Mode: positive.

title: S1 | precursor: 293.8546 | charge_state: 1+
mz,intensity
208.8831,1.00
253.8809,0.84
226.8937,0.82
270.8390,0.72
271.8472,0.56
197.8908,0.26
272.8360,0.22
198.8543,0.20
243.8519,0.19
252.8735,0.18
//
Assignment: Likely inorganic or metal-containing ion. Observed at 9.2 min.

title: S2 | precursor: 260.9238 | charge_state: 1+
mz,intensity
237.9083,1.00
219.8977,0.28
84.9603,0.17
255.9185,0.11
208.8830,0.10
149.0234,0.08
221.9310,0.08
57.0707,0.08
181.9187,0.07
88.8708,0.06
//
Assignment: Likely inorganic or metal-containing ion. Observed at 9.4 min.

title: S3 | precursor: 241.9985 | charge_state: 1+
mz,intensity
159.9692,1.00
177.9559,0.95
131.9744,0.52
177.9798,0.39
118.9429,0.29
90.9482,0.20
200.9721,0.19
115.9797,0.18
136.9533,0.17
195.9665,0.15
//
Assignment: Likely inorganic or metal-containing ion. Observed at 8.7 min.

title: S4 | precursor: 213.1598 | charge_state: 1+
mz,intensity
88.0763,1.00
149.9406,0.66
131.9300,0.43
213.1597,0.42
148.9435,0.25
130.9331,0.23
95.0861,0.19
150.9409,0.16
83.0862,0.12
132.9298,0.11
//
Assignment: Ion C11H21N2O2+, likely [M+H]+ of C11H20N2O2; structure open. Observed at 6.4 min.

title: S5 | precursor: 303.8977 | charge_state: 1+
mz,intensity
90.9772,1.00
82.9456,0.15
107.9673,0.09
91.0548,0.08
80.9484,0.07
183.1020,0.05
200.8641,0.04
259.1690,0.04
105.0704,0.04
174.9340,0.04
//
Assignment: Likely inorganic or metal-containing ion. Observed at 7.1 min.

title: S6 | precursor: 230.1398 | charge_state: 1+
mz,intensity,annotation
230.1400,1.00,C12H16N5+ precursor
148.0870,0.08,C8H10N3+ (loss of C4H6N2)
189.1135,0.06,C10H13N4+ (loss of C2H3N)
172.0869,0.04,C10H10N3+ (loss of C2H6N2)
58.0659,0.02,C3H8N+
165.9626,0.02,
124.0872,0.02,C6H10N3+
171.9931,0.02,
148.9772,0.01,
213.1134,0.01,C12H13N4+ (loss of NH3)
//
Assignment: Best ion formula, uncertain: C12H16N5+. Observed at 8.3 min.

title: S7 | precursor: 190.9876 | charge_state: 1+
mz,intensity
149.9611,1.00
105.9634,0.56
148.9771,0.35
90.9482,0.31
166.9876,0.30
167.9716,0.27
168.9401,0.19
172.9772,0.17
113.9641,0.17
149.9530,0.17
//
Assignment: Likely inorganic or metal-containing ion. Observed at 9.0 min.

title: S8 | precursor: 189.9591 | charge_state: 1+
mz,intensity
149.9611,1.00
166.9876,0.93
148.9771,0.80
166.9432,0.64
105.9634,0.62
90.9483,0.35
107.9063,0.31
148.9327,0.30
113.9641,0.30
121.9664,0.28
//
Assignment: Likely inorganic or metal-containing ion. Observed at 9.8 min.

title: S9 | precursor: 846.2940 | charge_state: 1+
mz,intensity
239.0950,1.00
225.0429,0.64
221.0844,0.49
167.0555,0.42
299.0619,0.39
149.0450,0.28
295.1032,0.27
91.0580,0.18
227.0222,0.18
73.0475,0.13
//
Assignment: Likely siloxane background ion. Observed at 8.0 min.

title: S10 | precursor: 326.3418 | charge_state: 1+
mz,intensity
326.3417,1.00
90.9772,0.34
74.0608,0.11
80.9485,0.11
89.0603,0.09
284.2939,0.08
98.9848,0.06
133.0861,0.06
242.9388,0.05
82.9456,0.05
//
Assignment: Best ion formula, uncertain: C21H44NO+. The call may need more than this one scan. Observed at 7.4 min.

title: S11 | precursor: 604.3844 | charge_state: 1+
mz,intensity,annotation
177.1275,1.00,C12H17O+ from *Cc1cc(C)c(O)c(C(C)(C)C)c1
207.1017,0.66,C12H15O3+
263.1643,0.64,C16H23O3+ from *CCOC(=O)CCc1cc(C)c(O)c(C(C)(C)C)c1
87.0447,0.40,C4H7O2+
121.0653,0.20,C8H9O+
178.1315,0.16,
264.1681,0.13,
219.1386,0.10,C14H19O2+ from *C(=O)CCc1cc(C)c(O)c(C(C)(C)C)c1
208.1053,0.10,
163.0754,0.06,C10H11O2+
//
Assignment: Likely Cc1cc(CCC(=O)OCCOCCOCCOC(=O)CCc2cc(C)c(O)c(C(C)(C)C)c2)cc(C(C)(C)C)c1O (C34H50O8, [M+NH4]+). Observed at 8.5 min.
Structure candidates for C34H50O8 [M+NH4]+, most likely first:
  Cc1cc(CCC(=O)OCCOCCOCCOC(=O)CCc2cc(C)c(O)c(C(C)(C)C)c2)cc(C(C)(C)C)c1O 85%
  something else 15%

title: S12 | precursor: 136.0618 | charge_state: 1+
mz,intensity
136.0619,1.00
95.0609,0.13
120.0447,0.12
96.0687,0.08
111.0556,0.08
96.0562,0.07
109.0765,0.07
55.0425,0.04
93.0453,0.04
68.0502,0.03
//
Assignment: Best ion formula, uncertain: C5H6N5+. The call may need more than this one scan. Observed at 7.2 min.

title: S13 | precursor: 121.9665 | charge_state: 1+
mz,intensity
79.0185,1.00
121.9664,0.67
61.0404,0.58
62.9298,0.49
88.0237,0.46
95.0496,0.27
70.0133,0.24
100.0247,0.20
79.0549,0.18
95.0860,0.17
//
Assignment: Not annotated. Observed at 10.0 min.

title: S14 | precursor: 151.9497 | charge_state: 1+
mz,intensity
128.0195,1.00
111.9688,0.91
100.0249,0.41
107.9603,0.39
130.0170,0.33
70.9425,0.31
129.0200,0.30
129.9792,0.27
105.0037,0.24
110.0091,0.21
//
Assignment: Neutral losses: CO2 to 107.9603. Observed at 8.8 min.

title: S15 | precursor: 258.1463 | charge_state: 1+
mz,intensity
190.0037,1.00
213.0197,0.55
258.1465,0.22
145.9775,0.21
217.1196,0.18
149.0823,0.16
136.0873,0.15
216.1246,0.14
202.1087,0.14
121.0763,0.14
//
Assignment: Best ion formula, uncertain: C12H16N7+. Another ion of the same compound would help confirm this. Observed at 7.9 min.

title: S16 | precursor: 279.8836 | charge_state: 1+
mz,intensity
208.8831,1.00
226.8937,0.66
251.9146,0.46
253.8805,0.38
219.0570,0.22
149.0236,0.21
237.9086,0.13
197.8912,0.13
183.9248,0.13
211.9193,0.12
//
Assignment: Likely inorganic or metal-containing ion. Observed at 9.0 min.

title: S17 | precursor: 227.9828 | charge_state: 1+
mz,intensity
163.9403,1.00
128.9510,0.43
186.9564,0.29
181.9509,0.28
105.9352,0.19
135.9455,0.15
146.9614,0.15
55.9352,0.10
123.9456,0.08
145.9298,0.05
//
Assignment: Likely inorganic or metal-containing ion. Observed at 9.2 min.

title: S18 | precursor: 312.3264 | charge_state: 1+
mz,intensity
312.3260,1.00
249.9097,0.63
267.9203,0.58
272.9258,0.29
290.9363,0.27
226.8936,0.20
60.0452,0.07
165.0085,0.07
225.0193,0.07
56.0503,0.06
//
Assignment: Best ion formula, uncertain: C20H42NO+. This scan alone may not settle the call. Some main peaks are unassigned, so the spectrum may be mixed. Observed at 7.8 min.

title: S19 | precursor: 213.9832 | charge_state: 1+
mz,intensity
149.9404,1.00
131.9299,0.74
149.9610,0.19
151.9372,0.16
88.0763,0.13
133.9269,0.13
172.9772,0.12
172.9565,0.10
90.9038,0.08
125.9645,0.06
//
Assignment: Likely inorganic or metal-containing ion. Observed at 8.4 min.

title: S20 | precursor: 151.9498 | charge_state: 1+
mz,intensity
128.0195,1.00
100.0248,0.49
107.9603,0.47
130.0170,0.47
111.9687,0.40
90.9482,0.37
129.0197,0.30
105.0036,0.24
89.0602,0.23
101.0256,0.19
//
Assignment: Neutral losses: CO2 to 107.9603. Observed at 9.4 min.

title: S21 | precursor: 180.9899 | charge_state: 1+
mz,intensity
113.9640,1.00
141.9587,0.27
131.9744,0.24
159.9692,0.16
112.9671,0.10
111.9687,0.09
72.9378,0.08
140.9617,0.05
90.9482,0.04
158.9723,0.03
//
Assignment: Likely inorganic or metal-containing ion. Observed at 9.6 min.

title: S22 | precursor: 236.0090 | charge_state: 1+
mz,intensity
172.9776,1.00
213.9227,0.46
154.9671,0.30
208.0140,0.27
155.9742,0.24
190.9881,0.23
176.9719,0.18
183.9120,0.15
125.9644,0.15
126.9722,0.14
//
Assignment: Likely inorganic or metal-containing ion. Observed at 8.6 min.

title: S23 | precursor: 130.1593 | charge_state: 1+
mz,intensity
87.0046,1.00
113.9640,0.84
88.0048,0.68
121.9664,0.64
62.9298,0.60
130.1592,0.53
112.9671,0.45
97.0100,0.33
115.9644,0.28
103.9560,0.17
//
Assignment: Best ion formula, uncertain: C8H20N+. This scan alone may not settle the call. Some main peaks are unassigned, so the spectrum may be mixed. Observed at 6.3 min.

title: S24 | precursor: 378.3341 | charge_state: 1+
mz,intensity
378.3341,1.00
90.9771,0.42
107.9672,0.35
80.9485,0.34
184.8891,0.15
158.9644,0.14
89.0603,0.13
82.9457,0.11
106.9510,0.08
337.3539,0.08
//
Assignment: Ion formula C22H45NNaO2+; adduct and structure open. Another ion of the same compound would help confirm this. Some main peaks are unassigned, so the spectrum may be mixed. Observed at 6.5 min.

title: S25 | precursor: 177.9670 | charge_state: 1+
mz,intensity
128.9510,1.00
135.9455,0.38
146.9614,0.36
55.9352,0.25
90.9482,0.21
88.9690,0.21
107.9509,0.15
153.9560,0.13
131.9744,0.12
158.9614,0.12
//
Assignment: Likely inorganic or metal-containing ion. Observed at 9.2 min.

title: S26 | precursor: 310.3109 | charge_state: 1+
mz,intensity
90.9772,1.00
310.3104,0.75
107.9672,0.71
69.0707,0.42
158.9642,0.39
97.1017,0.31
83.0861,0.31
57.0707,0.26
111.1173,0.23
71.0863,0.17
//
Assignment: Ion formula C20H40NO+; adduct and structure open. Observed at 7.1 min.

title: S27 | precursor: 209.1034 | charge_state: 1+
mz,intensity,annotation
163.0979,1.00,C8H11N4+ (loss of CH2O2)
122.0716,0.46,C6H8N3+ (loss of C3H5NO2)
164.0822,0.34,C8H10N3O+ (loss of CH3NO)
124.0871,0.30,C6H10N3+ (loss of C3H3NO2)
97.0766,0.26,C5H9N2+
165.1137,0.26,C8H13N4+ (loss of CO2)
111.0557,0.26,C5H7N2O+ (loss of C4H6N2O)
138.1027,0.25,C7H12N3+ (loss of C2HNO2)
110.0717,0.25,C5H8N3+ (loss of C4H5NO2)
181.1087,0.16,C8H13N4O+ (loss of CO)
//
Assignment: Best ion formula, uncertain: C9H13N4O2+. Observed at 7.9 min.

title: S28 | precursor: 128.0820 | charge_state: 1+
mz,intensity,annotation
111.0921,1.00,
59.0612,0.30,C2H7N2+ (loss of C3H3NO)
58.0660,0.25,C3H8N+ (loss of C2H2N2O)
86.0607,0.24,C4H8NO+ (loss of CH2N2)
70.0659,0.24,C4H8N+ (loss of CH2N2O)
128.0820,0.22,C5H10N3O+ precursor
60.0452,0.20,C2H6NO+ (loss of C3H4N2)
83.0610,0.13,C4H7N2+ (loss of CH3NO)
100.0874,0.12,C4H10N3+ (loss of CO)
112.0954,0.08,
//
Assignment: Best ion formula, uncertain: C5H10N3O+. Observed at 7.9 min.

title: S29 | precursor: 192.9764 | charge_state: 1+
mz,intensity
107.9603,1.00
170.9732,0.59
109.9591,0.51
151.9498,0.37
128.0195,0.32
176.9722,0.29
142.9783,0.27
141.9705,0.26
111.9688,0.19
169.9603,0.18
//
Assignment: Likely inorganic or metal-containing ion. Observed at 8.6 min.

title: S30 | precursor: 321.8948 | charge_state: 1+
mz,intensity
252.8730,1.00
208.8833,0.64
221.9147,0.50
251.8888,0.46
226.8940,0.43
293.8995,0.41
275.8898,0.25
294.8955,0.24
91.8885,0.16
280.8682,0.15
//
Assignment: Likely inorganic or metal-containing ion. Observed at 9.5 min.

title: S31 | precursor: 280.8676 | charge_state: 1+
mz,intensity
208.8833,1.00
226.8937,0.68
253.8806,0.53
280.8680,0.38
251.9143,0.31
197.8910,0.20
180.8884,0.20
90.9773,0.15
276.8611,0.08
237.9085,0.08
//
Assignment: Likely inorganic or metal-containing ion. Observed at 9.1 min.

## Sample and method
Acquired on: Q Exactive
Study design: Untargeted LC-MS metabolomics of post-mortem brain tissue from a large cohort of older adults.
Material: standard mix
Run type: standard
Study: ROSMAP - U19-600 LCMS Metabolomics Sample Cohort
Keywords: brain
Repository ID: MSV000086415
